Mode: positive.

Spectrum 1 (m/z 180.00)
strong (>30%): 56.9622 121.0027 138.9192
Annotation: Likely inorganic or metal-containing ion. A better scan would help confirm this. RT = 199 s

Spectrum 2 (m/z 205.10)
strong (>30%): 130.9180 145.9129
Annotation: Likely inorganic or metal-containing ion. A better scan would help confirm this. The spectrum may be mixed. RT = 193 s

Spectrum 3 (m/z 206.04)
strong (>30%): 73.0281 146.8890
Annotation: Likely siloxane background ion. A better scan would help confirm this. RT = 192 s

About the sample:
Sample origin: Mus musculus
MS platform: ABI Sciex 5600 TripleTOF
Preparation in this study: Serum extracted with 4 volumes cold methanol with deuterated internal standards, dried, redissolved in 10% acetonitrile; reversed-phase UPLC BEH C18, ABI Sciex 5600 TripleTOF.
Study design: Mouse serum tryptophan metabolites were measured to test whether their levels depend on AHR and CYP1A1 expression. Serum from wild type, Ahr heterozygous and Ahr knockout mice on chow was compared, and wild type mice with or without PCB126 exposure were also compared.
Genotype: wild type
Treatment: none (chow diet)
Material: serum
Data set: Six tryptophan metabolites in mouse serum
